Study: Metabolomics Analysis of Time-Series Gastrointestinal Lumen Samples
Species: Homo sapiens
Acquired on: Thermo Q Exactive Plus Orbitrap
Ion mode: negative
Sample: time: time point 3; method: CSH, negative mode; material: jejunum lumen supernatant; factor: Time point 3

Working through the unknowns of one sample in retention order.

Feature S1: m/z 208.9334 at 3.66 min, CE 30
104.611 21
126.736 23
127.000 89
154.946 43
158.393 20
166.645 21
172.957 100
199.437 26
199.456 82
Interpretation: Neutral losses: HCl to 172.957. Best ion formula, uncertain: C7H4Cl3O-. This scan alone may not settle the call. Much of the strong signal is not assigned to this ion.

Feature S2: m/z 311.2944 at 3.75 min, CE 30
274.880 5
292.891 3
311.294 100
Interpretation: Best ion formula, uncertain: C20H39O2-.

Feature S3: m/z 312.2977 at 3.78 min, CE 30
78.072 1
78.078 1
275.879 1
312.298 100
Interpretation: Best ion formula, uncertain: C20H39O2-. What was isolated is the M+1 isotope of that ion.

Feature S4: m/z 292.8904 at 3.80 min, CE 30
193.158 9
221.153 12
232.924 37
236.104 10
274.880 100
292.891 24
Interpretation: Likely inorganic or metal-containing ion. (p = 0.80)

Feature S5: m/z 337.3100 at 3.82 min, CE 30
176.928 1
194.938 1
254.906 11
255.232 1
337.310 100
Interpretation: Best ion formula, uncertain: C22H41O2-.

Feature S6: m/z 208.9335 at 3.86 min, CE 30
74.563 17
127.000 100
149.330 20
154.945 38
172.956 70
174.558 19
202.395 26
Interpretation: Neutral losses: HCl to 172.956. Best ion formula, uncertain: C7H4Cl3O-. This scan alone may not settle the call. Much of the strong signal is not assigned to this ion.

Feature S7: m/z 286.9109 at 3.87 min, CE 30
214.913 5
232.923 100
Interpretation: Likely inorganic or metal-containing ion. This scan alone may not settle the call. (p = 0.78)

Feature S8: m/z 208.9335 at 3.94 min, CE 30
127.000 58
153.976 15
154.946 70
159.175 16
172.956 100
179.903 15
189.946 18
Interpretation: Neutral losses: HCl to 172.956. C7H4Cl3O-; most likely C7H5Cl3O as [M-H]-. No structure assigned. This scan alone may not settle the call. (p = 0.77)

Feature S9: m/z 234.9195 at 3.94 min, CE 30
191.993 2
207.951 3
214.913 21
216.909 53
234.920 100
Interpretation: Likely inorganic or metal-containing ion. This scan alone may not settle the call. (p = 0.78)

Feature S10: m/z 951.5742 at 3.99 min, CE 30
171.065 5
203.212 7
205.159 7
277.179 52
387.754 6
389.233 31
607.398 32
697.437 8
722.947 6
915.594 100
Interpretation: Neutral losses: HCl to 915.594. C56H84ClO10-; most likely C56H84O10 as [M+Cl]-. No structure assigned. (p = 0.80).
Possible structures for C56H84O10 [M+Cl]- (probability): CC(C)(C)c1cc(CCC(=O)OCC(CO)(COC(=O)CCc2cc(C(C)(C)C)c(O)c(C(C)(C)C)c2)COC(=O)CCc2cc(C(C)(C)C)c(O)c(C(C)(C)C)c2)cc(C(C)(C)C)c1O 50%; something else 50%

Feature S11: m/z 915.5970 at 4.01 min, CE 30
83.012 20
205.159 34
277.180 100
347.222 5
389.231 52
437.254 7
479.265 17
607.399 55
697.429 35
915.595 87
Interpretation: [M-H]- of C56H84O10; best candidate, uncertain: CC(C)(C)c1cc(CCC(=O)OCC(CO)(COC(=O)CCc2cc(C(C)(C)C)c(O)c(C(C)(C)C)c2)COC(=O)CCc2cc(C(C)(C)C)c(O)c(C(C)(C)C)c2)cc(C(C)(C)C)c1O. Class: Benzene and substituted derivatives. (p = 0.62).
Possible structures for C56H84O10 [M-H]- (probability): CC(C)(C)c1cc(CCC(=O)OCC(CO)(COC(=O)CCc2cc(C(C)(C)C)c(O)c(C(C)(C)C)c2)COC(=O)CCc2cc(C(C)(C)C)c(O)c(C(C)(C)C)c2)cc(C(C)(C)C)c1O 62%; something else 38%

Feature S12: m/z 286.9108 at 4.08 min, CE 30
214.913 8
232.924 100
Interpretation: Likely inorganic or metal-containing ion. This scan alone may not settle the call. (p = 0.78)

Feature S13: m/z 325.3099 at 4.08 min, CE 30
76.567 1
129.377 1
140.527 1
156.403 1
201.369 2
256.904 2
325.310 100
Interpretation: Best ion formula, uncertain: C21H41O2-. This scan alone may not settle the call.

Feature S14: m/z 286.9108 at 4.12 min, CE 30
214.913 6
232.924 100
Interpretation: Likely inorganic or metal-containing ion. This scan alone may not settle the call. (p = 0.78)

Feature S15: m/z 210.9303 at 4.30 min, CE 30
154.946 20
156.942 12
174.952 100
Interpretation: Likely inorganic or metal-containing ion. (p = 0.80)

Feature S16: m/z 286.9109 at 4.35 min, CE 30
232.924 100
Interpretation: Likely inorganic or metal-containing ion. This scan alone may not settle the call. (p = 0.78)

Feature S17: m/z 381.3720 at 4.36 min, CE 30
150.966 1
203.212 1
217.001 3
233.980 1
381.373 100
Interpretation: Best ion formula, uncertain: C25H49O2-.

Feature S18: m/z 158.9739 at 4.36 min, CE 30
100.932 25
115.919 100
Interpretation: Likely inorganic or metal-containing ion. (p = 0.80)

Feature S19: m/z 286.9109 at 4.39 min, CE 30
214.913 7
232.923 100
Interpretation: Likely inorganic or metal-containing ion. This scan alone may not settle the call. (p = 0.78)

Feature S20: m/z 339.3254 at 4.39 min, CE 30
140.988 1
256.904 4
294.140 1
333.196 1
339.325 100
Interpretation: Best ion formula, uncertain: C22H43O2-.

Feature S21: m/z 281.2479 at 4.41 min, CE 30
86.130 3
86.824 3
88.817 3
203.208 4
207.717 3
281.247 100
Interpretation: Best ion formula, uncertain: C18H33O2-. This scan alone may not settle the call.

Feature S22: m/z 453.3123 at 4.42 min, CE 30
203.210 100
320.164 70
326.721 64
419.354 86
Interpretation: Best ion formula, uncertain: C27H46ClO3-. This ion alone may not settle the call. Much of the strong signal is not assigned to this ion.

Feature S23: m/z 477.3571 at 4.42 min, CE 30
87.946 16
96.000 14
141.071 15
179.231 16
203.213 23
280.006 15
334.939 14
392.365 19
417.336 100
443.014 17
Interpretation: Neutral losses: C2H4O2 to 417.336. Main product ions: 417.336 C27H45O3-, 141.071 C11H9-. Best ion formula, uncertain: C29H49O5-. (p = 0.80)

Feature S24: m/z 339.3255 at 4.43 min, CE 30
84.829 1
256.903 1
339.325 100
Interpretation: Best ion formula, uncertain: C22H43O2-. This scan alone may not settle the call.

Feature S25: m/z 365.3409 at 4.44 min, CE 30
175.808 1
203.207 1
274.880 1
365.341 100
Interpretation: Best ion formula, uncertain: C24H45O2-.

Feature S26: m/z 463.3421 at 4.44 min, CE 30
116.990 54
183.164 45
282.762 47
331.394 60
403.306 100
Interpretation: Best ion formula, uncertain: C28H47O5-. This scan alone may not settle the call. Much of the strong signal is not assigned to this ion. The spectrum may be mixed.

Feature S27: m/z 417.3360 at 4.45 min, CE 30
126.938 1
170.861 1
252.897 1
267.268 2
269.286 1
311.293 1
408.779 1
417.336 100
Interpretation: Fragment formulas: 311.293 C20H39O2-, 267.268 C18H35O-. Composition C27H45O3-; not identified further.

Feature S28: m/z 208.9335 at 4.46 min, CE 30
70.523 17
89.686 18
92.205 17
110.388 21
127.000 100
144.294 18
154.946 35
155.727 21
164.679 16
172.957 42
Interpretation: Neutral losses: HCl to 172.957. Best ion formula, uncertain: C7H4Cl3O-. This scan alone may not settle the call. Much of the strong signal is not assigned to this ion.

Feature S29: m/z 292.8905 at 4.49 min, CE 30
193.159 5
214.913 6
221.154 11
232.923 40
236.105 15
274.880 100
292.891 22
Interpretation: Likely inorganic or metal-containing ion. (p = 0.80)

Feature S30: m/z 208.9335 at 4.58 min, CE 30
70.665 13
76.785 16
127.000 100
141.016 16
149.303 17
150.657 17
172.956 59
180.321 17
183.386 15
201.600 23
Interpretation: Probably not a sample metabolite as such: magnesium adduct ion, MgC3H2O7Cl-. (p = 0.50)

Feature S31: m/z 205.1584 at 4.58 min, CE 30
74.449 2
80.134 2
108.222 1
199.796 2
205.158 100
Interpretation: Best ion formula, uncertain: C14H21O-. This scan alone may not settle the call.

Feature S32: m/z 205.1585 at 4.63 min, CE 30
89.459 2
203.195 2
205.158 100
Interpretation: Best ion formula, uncertain: C14H21O-. This scan alone may not settle the call.

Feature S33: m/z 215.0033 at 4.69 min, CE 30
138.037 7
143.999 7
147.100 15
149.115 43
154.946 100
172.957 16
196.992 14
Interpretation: Not annotated. The spectrum may be mixed.

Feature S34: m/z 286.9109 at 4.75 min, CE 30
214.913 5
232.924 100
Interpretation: Likely inorganic or metal-containing ion. This scan alone may not settle the call. (p = 0.78)
